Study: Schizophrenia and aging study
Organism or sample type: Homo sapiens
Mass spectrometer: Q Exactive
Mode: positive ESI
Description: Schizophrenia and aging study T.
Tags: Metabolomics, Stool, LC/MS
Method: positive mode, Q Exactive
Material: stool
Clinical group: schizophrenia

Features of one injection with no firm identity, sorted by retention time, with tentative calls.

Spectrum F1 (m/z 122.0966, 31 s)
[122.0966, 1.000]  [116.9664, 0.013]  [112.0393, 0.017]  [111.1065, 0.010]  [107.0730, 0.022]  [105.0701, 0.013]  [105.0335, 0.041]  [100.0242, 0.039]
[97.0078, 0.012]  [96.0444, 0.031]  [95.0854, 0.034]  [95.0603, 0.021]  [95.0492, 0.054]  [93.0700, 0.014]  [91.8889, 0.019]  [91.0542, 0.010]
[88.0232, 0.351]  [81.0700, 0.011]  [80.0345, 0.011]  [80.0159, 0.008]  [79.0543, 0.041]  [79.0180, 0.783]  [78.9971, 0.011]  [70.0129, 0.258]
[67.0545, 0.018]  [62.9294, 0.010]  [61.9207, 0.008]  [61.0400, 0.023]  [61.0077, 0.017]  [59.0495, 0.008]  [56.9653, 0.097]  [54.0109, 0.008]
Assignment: The ion is C8H12N+. This scan alone may not settle the call. Much of the strong signal is not assigned to this ion.

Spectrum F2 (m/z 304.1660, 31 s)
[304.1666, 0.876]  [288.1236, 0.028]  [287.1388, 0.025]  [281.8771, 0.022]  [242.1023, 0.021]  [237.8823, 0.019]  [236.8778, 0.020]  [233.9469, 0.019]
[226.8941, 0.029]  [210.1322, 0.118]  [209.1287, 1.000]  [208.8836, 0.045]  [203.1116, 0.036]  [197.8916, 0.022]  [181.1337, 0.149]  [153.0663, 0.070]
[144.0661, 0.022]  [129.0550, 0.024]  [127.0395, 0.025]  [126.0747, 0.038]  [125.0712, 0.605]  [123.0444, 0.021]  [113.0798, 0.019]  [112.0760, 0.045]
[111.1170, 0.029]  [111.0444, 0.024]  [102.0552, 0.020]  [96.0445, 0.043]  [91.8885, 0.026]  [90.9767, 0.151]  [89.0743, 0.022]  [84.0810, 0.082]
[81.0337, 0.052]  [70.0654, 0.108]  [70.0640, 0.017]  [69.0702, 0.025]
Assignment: Tentative composition C16H22N3O3+. Estimated probability 0.51.
Annotated peaks: 70.0654: C4H8N+; 81.0337: C5H5O+; 84.0810: C5H10N+; 96.0445: C5H6NO+; 112.0760: C6H10NO+ (C10H12N2O2 lost); 125.0712: C6H9N2O+ (C10H13NO2 lost); 153.0663: C7H9N2O2+ (C9H13NO lost); 181.1337: C10H17N2O+ (C6H5NO2 lost); 209.1287: C11H17N2O2+ (C5H5NO lost); 304.1666: C16H22N3O3+ (precursor)

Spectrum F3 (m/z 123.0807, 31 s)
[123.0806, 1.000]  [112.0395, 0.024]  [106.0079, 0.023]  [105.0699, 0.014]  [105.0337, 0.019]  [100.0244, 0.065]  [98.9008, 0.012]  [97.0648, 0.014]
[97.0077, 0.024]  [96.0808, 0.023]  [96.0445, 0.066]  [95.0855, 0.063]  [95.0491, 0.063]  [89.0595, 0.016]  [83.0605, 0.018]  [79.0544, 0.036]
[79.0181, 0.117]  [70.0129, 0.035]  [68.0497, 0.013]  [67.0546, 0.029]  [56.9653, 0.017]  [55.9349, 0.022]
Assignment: Likely formula C8H10O ([M+H]+, ion C8H11O+).

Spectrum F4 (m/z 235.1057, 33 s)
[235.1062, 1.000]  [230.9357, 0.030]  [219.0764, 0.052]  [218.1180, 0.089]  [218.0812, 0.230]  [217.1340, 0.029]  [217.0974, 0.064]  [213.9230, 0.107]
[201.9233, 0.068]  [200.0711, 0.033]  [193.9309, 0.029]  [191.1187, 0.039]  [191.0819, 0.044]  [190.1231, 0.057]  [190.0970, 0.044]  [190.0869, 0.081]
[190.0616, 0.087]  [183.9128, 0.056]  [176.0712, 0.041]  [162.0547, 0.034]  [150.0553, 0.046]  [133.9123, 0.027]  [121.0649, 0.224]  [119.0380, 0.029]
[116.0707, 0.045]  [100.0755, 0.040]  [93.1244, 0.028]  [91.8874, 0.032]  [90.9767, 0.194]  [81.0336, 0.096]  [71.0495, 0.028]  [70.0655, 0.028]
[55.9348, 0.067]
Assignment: The ion is C10H16N2NaO3+. Another ion of the same compound would help confirm this.

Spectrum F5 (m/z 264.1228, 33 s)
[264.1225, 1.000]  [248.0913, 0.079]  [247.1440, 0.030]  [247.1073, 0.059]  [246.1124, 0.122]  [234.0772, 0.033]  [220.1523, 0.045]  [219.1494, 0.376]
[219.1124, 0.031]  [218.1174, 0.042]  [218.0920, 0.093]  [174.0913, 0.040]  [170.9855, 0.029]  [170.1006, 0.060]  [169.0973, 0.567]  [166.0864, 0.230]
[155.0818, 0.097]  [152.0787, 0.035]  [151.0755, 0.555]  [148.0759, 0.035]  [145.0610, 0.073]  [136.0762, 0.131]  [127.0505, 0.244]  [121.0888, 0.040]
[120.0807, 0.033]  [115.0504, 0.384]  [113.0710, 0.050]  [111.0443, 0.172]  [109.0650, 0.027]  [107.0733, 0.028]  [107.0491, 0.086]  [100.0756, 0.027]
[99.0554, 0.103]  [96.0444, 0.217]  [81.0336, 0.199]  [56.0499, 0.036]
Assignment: Tentative composition C14H18NO4+. The call may need more than this one scan.

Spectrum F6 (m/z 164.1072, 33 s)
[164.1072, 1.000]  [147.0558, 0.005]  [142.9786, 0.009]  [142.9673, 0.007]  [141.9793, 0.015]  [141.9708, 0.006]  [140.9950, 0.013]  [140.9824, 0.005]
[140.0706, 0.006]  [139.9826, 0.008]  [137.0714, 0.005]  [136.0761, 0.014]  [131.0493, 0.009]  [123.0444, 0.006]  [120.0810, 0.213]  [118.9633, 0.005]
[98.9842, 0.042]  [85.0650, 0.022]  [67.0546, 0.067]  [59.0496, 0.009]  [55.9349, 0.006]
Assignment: The ion is C10H14NO+. This scan alone may not settle the call. Estimated probability 0.90.
Annotated peaks: 59.0496: C3H7O+ (C7H7N lost); 67.0546: C5H7+ (C5H7NO lost); 85.0650: C5H9O+ (C5H5N lost); 120.0810: C8H10N+ (C2H4O lost); 136.0761: C8H10NO+ (C2H4 lost); 164.1072: C10H14NO+ (precursor)

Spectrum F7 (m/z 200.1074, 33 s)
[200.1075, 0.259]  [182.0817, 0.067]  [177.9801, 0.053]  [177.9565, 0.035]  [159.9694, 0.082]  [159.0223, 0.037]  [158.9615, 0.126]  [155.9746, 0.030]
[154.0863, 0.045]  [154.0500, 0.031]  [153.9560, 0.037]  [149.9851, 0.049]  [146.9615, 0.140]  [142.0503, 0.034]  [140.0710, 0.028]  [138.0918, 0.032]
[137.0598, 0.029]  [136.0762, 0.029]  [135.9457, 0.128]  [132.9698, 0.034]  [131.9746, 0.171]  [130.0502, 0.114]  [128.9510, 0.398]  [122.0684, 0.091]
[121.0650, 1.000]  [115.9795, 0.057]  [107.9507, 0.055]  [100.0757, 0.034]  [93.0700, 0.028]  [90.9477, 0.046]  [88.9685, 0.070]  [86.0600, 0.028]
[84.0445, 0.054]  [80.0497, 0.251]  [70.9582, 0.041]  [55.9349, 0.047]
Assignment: Tentative composition C13H14NO+. The call may need more than this one scan. Estimated probability 0.80.
Structure candidates, most likely first: 4-(2-pyridin-1-ium-1-ylethyl)phenolate, [O-]c1ccc(CC[n+]2ccccc2)cc1 as [M]+: 0.35; 2-(2-pyridin-1-ium-1-ylethyl)phenol, Oc1ccccc1CC[n+]1ccccc1 as [M]+: 0.05; other: 0.60
Annotated peaks: 80.0497: C5H6N+ (C8H8O lost); 84.0445: C4H6NO+ (C9H8 lost); 121.0650: C8H9O+ (C5H5N lost); 200.1075: C13H14NO+ (precursor)

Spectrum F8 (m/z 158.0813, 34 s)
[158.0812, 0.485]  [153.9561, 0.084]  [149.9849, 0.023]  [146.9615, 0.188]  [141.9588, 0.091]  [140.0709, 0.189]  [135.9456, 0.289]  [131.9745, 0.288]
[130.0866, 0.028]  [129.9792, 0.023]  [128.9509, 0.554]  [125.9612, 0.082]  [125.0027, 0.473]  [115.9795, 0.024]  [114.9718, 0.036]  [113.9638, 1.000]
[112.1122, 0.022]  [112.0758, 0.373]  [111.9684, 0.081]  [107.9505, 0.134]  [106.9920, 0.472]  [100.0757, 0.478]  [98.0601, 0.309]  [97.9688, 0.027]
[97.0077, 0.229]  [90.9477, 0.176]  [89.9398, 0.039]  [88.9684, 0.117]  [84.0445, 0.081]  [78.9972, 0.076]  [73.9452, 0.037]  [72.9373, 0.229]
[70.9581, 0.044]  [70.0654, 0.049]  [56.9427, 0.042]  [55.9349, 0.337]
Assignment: Likely formula C7H11NO3 ([M+H]+, ion C7H12NO3+). Much of the strong signal is not assigned to this ion.

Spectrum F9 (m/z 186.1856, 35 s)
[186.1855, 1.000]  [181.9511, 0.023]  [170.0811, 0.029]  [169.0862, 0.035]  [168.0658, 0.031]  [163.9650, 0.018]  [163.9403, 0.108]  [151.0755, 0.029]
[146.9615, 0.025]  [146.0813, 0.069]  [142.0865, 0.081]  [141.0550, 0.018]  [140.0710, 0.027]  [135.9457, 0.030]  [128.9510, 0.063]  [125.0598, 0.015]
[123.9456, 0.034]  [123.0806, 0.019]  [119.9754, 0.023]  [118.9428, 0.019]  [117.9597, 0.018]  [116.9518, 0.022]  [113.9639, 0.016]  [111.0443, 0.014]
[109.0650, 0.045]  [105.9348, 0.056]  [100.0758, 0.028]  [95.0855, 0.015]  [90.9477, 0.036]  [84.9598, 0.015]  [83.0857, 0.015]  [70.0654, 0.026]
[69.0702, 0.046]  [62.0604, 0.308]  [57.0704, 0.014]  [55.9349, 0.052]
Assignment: Fragments with one fitting formula: 100.0758 C5H10NO+, 83.0857 C6H11+, 70.0654 C4H8N+, 69.0702 C5H9+, 62.0604 C2H8NO+.

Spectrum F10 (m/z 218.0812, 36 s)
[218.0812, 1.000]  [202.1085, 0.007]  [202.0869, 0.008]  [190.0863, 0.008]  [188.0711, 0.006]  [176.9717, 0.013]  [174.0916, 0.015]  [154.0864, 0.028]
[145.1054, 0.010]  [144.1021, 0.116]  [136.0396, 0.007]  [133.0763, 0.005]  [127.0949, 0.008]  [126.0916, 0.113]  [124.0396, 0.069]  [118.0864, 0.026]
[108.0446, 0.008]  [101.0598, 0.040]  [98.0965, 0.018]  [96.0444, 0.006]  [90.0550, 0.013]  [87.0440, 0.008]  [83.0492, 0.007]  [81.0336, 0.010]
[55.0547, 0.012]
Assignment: Tentative composition C12H12NO3+. This scan alone may not settle the call.

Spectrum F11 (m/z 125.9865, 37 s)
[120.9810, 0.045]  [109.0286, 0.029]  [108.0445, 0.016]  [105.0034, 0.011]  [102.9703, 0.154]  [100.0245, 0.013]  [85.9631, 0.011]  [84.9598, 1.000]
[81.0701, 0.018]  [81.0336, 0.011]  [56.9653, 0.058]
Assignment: Probably not a sample metabolite as such: calcium adduct ion, CaC3H4NO2+. Estimated probability 0.65.

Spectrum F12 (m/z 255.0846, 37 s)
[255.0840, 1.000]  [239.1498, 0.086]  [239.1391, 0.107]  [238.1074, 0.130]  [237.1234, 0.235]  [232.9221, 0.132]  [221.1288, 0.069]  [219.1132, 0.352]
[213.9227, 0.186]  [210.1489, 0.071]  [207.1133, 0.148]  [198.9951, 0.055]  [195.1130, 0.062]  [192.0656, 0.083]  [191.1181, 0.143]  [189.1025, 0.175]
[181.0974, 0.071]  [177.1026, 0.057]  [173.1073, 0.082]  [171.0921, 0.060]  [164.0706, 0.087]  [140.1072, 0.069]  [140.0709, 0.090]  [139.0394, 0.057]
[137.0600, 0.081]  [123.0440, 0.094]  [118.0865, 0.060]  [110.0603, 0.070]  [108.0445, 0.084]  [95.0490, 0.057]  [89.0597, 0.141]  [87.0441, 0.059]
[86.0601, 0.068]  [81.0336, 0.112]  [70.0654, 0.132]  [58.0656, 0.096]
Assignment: Fragments with one fitting formula: 123.0440 C7H7O2+, 118.0865 C5H12NO2+, 110.0603 C6H8NO+, 108.0445 C6H6NO+, 95.0490 C6H7O+, 89.0597 C4H9O2+, 87.0441 C4H7O2+, 86.0601 C4H8NO+, 81.0336 C5H5O+, 70.0654 C4H8N+, 58.0656 C3H8N+.

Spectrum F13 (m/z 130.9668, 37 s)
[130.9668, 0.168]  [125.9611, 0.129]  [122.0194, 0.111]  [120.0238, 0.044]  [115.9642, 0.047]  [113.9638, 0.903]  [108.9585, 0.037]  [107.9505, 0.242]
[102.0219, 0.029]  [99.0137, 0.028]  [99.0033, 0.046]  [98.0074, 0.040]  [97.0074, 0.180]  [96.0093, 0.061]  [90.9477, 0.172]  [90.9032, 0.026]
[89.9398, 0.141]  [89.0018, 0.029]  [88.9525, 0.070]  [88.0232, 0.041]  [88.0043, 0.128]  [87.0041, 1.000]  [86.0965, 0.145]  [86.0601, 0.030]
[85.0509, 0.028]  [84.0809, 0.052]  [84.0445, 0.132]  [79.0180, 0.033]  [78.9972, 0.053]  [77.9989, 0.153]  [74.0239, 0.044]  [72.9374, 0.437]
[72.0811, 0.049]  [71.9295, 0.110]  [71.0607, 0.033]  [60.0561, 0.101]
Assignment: Probably not a sample metabolite as such: iron adduct ion, FeC2H5NO2+. Estimated probability 0.97.

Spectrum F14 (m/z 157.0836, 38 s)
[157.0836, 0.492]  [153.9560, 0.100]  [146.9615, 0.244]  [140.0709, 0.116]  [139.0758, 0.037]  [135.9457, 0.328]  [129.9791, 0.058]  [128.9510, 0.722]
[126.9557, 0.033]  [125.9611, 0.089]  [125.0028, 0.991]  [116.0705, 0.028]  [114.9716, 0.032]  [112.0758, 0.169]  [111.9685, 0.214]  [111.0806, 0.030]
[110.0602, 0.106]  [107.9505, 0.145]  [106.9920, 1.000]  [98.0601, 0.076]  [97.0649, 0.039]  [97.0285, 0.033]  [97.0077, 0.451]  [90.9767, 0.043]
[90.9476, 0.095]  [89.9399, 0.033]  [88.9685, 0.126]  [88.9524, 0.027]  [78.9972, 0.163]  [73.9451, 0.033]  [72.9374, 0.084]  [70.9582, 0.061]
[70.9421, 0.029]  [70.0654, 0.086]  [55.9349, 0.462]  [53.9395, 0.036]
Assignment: Tentative composition C6H14NaO3+. Another ion of the same compound would help confirm this. Much of the strong signal is not assigned to this ion.

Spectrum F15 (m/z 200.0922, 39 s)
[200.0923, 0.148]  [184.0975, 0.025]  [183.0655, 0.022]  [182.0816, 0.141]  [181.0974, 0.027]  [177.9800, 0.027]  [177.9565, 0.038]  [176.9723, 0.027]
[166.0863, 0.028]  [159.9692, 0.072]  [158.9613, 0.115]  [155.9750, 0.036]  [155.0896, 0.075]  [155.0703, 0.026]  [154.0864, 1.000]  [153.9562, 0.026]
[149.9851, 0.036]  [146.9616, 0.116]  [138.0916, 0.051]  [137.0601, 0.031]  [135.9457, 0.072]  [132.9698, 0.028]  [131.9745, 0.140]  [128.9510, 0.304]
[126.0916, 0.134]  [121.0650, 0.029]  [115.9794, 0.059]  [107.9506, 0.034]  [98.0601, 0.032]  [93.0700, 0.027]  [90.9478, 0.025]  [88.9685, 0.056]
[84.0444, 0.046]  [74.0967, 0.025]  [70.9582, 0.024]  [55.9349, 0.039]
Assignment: Tentative composition C9H14NO4+. Class: Carboxylic acids and derivatives. Estimated probability 0.88.
Annotated peaks: 84.0444: C4H6NO+ (C5H8O3 lost); 126.0916: C7H12NO+ (C2H2O3 lost); 138.0916: C8H12NO+ (CH2O3 lost); 154.0864: C8H12NO2+ (CH2O2 lost); 182.0816: C9H12NO3+ (H2O lost); 200.0923: C9H14NO4+ (precursor)

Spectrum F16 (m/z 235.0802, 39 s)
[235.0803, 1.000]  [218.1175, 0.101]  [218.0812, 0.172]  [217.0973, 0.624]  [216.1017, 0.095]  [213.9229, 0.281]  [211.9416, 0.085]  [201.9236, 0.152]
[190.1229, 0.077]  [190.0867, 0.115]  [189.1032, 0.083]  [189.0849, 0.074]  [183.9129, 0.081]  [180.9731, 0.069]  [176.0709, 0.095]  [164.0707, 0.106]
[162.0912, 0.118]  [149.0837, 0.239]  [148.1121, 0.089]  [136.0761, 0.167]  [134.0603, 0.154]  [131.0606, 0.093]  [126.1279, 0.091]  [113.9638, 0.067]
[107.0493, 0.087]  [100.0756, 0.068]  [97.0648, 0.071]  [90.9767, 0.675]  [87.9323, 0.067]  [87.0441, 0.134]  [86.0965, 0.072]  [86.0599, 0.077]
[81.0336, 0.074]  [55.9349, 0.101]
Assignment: The ion is C8H12N4NaO3+. Another ion of the same compound would help confirm this.
